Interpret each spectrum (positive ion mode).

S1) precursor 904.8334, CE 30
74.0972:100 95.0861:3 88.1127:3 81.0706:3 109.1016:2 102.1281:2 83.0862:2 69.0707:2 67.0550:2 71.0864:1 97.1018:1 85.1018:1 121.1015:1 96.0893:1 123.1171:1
Ion formula probably C57H110NO6+. Retention 1696 s.

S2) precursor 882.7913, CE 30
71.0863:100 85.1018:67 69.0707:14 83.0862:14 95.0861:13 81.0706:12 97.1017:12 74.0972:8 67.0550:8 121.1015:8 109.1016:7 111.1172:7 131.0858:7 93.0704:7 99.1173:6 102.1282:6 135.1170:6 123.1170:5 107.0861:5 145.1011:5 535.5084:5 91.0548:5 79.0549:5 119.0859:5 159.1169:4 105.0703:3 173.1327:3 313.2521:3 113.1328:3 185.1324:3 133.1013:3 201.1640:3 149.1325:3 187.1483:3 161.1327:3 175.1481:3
C57H104NO5+; most likely C57H100O5 as [M+NH4]+. No structure assigned. Class: Glycerolipids. Retention 1689 s.
Peak formulas, by exact mass: 67.0550 = C5H7+; 69.0707 = C5H9+; 71.0863 = C5H11+; 79.0549 = C6H7+; 81.0706 = C6H9+; 83.0862 = C6H11+; 85.1018 = C6H13+; 91.0548 = C7H7+; 93.0704 = C7H9+; 95.0861 = C7H11+; 97.1017 = C7H13+; 99.1173 = C7H15+; 107.0861 = C8H11+; 109.1016 = C8H13+; 111.1172 = C8H15+; 119.0859 = C9H11+; 121.1015 = C9H13+; 123.1170 = C9H15+; 131.0858 = C10H11+; 135.1170 = C10H15+; 145.1011 = C11H13+; 159.1169 = C12H15+; 535.5084 = C35H67O3+

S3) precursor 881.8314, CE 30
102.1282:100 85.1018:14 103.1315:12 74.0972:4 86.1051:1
Ion formula probably C55H110NO6+. The selected precursor is its M+1 isotope peak. Retention 1693 s.

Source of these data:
Source: Homo sapiens
Instrument: Thermo Q Exactive Orbitrap
Strain: MiaPaCa-2
Material: pancreatic cancer cells
Extract: methanol/MTBE/water lipid extraction (upper MTBE phase)
Sample: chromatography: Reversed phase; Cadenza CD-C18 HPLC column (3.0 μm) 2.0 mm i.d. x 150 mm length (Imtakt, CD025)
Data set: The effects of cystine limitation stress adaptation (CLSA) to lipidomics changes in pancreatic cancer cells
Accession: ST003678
